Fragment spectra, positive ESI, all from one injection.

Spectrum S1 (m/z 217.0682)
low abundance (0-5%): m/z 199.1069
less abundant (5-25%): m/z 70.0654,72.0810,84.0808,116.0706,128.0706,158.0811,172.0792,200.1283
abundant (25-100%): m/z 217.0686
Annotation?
Fragments with one fitting formula: 70.0654 C4H8N+. Commonly read as 70.0654 (proline immonium), though other structures fit. tR 17 s.

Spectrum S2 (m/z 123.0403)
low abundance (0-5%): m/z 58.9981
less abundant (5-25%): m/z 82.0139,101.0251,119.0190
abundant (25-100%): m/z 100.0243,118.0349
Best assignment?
Reads as magnesium adduct ion (MgC4H7N2O+). tR 14 s.

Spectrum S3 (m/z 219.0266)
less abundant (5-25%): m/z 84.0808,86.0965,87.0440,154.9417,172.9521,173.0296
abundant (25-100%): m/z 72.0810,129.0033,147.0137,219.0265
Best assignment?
Unknown. tR 16 s.

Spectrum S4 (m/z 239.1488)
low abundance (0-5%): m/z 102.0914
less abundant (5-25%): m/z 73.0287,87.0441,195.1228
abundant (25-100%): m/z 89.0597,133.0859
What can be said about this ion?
Main product ions: 195.1228 C8H19O5+, 133.0859 C6H13O3+, 89.0597 C4H9O2+, 87.0441 C4H7O2+, 73.0287 C3H5O2+. Likely pentaethylene glycol, OCCOCCOCCOCCOCCO (C10H22O6, [M+H]+). Class: Organooxygen compounds. tR 24 s.
Possible structures for C10H22O6 [M+H]+ (probability): pentaethylene glycol, OCCOCCOCCOCCOCCO 85%; none of these 15%

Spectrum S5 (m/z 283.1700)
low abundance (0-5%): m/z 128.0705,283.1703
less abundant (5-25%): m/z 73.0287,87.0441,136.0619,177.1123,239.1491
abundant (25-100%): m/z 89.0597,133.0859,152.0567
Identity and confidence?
Ion formula probably C19H23O2+. This spectrum alone may not be enough to confirm it. Much of the strong signal is not assigned to this ion. tR 21 s.

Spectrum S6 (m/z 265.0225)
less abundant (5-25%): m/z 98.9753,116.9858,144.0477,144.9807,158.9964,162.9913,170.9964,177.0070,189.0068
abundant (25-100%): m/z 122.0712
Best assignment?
Unassigned. tR 18 s.

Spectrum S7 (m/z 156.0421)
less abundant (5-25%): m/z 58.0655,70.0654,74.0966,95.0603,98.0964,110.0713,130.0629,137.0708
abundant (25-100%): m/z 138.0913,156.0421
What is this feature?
Mass differences fit H3PO4 to 58.0655. Ion formula probably C3H11NO4P+. A better scan would help confirm this. tR 15 s.

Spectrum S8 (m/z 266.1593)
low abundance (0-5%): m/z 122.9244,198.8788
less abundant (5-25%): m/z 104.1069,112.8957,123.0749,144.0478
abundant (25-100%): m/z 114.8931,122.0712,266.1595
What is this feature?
Mass differences fit C6H10O5 to 104.1069. Ion formula probably C11H24NO6+. This spectrum alone may not be enough to confirm it. tR 15 s.

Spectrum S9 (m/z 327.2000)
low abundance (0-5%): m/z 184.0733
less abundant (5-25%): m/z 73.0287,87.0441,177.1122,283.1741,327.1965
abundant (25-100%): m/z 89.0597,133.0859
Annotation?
Main product ions: 283.1741 C12H27O7+, 177.1122 C8H17O4+, 133.0859 C6H13O3+, 89.0597 C4H9O2+, 87.0441 C4H7O2+, 73.0287 C3H5O2+. Likely heptaethylene glycol, OCCOCCOCCOCCOCCOCCOCCO (C14H30O8, [M+H]+). Class: Organooxygen compounds. tR 26 s.
Possible structures for C14H30O8 [M+H]+ (probability): heptaethylene glycol, OCCOCCOCCOCCOCCOCCOCCO 73%; none of these 27%

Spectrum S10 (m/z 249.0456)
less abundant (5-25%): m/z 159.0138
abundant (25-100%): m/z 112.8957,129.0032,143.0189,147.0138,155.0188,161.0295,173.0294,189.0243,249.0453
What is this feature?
Mass differences fit C2H4O2 to 189.0243. tR 16 s.

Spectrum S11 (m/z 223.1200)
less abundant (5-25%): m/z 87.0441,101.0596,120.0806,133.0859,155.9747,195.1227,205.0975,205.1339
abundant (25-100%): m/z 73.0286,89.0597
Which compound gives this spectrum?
Fragments with one fitting formula: 89.0597 C4H9O2+, 87.0441 C4H7O2+, 73.0286 C3H5O2+. Commonly read as 89.0597 (polyethylene glycol unit), though other structures fit. tR 27 s.

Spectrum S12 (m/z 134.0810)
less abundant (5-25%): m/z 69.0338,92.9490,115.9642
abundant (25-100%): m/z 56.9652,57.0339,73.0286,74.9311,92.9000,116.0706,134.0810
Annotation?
Mass differences fit H2O to 116.0706. Peaks explained: 116.0706 C5H10NO2+, 73.0286 C3H5O2+, 69.0338 C4H5O+, 57.0339 C3H5O+. Composition C5H12NO3+; not identified further. tR 11 s.

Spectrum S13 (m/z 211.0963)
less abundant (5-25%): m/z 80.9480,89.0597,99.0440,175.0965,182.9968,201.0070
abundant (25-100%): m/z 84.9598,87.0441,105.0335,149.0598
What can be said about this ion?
Assigned ions: 149.0598 C9H9O2+, 105.0335 C7H5O+, 99.0440 C5H7O2+, 89.0597 C4H9O2+, 87.0441 C4H7O2+. [M+H]+ of C11H14O4; a weak lead is 2-(2-Hydroxyethoxy)ethyl benzoate, O=C(OCCOCCO)c1ccccc1 or something close to it. Class: Benzene and substituted derivatives. tR 12 s.
Possible structures for C11H14O4 [M+H]+ (probability): 2-(2-Hydroxyethoxy)ethyl benzoate, O=C(OCCOCCO)c1ccccc1 42%; none of these 58%

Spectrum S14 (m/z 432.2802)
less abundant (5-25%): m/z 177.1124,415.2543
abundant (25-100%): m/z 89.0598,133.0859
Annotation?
Mass differences fit NH3 to 415.2543. Peaks explained: 177.1124 C8H17O4+, 133.0859 C6H13O3+, 89.0598 C4H9O2+. Likely Nonaethylene glycol, OCCOCCOCCOCCOCCOCCOCCOCCOCCO (C18H38O10, [M+NH4]+). Class: Organooxygen compounds. tR 10 s.
Possible structures for C18H38O10 [M+NH4]+ (probability): Nonaethylene glycol, OCCOCCOCCOCCOCCOCCOCCOCCOCCO 88%; none of these 12%

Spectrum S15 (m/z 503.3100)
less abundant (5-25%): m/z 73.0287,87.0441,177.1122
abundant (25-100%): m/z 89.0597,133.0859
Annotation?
Fragments with one fitting formula: 133.0859 C6H13O3+, 89.0597 C4H9O2+, 73.0287 C3H5O2+. Commonly read as 133.0859 (polyethylene glycol unit), 89.0597 (polyethylene glycol unit), though other structures fit. Formula candidates: C28H43N2O6+ 0.23. tR 11 s.

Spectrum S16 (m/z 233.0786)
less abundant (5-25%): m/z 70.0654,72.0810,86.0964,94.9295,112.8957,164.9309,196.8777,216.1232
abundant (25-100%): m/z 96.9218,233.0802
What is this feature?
Fragments with one fitting formula: 86.0964 C5H12N+, 72.0810 C4H10N+, 70.0654 C4H8N+. Commonly read as 86.0964 (leucine or isoleucine immonium), though other structures fit. tR 15 s.

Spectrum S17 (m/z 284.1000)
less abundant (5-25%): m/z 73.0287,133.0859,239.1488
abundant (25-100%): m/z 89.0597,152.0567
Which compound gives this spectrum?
Fragments: 152.0567 C5H6N5O+, 89.0597 C4H9O2+, 73.0287 C3H5O2+. [M+H]+ of C10H13N5O5; a weak lead is Guanosine, Nc1nc2c(ncn2C2OC(CO)C(O)C2O)c(=O)[nH]1 or something close to it. tR 23 s.
Possible structures for C10H13N5O5 [M+H]+ (probability): Guanosine, Nc1nc2c(ncn2C2OC(CO)C(O)C2O)c(=O)[nH]1 8%; O=c1[nH]c(NC2OCC(O)C(O)C2O)nc2nc[nH]c12 6%; Nc1nc2nc[nH]c2c(=O)n1C1OCC(O)C(O)C1O 5%; none of these 81%

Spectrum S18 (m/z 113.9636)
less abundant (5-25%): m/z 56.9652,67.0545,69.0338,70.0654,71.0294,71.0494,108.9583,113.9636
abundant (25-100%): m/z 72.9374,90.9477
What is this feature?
Reads as iron adduct ion (FeC2H4NO+). tR 26 s.

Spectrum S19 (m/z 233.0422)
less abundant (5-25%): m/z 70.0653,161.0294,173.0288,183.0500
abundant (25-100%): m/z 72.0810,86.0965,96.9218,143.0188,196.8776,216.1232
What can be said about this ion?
Fragments with one fitting formula: 72.0810 C4H10N+, 70.0653 C4H8N+. Commonly read as 70.0653 (proline immonium), though other structures fit. tR 16 s.

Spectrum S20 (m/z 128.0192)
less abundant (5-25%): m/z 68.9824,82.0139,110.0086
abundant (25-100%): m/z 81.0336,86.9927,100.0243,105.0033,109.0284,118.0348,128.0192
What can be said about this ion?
Reads as magnesium adduct ion (MgC3H6NO3+). tR 14 s.

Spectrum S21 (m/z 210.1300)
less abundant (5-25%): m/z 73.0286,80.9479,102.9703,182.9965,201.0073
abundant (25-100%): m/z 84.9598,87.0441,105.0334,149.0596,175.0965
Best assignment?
Unknown. tR 12 s.

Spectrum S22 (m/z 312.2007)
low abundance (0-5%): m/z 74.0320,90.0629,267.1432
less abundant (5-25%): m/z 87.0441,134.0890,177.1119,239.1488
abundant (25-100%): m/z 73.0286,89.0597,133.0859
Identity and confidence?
Formula candidates: C13H30NO7+ 0.55. Top candidate: [M+NH4]+ of C13H26O7. Under C13H30NO7+: fragments: 89.0597 C4H9O2+, 73.0286 C3H5O2+. tR 11 s.

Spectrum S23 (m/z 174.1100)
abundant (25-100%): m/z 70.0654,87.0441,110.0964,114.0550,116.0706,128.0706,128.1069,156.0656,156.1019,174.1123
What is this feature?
Fragments with one fitting formula: 128.0706 C6H10NO2+, 116.0706 C5H10NO2+, 114.0550 C5H8NO2+. tR 22 s.

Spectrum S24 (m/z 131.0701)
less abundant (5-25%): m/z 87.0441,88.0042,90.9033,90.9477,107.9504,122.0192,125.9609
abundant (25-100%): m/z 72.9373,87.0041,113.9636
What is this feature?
Ion formula probably C6H11O3+. A better scan would help confirm this. Much of the strong signal is not assigned to this ion. tR 10 s.

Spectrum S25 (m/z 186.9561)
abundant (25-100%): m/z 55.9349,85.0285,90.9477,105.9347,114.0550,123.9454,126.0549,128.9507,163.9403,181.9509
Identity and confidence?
Likely inorganic or metal-containing ion. tR 12 s.

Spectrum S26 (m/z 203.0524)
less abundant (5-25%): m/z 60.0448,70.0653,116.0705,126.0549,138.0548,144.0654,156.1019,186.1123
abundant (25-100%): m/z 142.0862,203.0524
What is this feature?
Fragments with one fitting formula: 126.0549 C6H8NO2+, 60.0448 C2H6NO+. tR 20 s.

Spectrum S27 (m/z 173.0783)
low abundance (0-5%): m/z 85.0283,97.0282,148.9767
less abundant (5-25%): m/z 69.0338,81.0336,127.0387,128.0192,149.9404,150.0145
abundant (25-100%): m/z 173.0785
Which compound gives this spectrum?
Not annotated. tR 14 s.

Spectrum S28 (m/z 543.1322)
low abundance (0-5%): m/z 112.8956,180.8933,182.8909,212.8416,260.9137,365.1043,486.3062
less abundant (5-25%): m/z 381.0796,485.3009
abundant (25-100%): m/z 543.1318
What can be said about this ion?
Mass differences fit C6H10O5 to 381.0796. Ion C21H28NaO15+, likely [M+Na]+ of C21H28O15; structure open. A better scan would help confirm this. tR 17 s.

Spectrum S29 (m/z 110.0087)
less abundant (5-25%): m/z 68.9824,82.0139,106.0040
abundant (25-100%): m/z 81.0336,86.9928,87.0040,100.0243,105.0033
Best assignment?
Reads as magnesium adduct ion (MgC3H4NO2+). tR 13 s.

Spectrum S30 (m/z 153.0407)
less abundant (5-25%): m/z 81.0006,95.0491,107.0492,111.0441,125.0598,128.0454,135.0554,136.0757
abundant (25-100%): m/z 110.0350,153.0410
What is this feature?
Mass differences fit HNCO to 110.0350. Ion formula probably C5H5N4O2+. tR 23 s.

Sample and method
Source given for the study: environmental samples
Acquired on: Q Exactive
Preparation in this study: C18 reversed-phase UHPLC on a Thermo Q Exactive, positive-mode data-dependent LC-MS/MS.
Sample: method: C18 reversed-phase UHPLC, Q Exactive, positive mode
Dataset: EMP 500 Metabolomics
Tags: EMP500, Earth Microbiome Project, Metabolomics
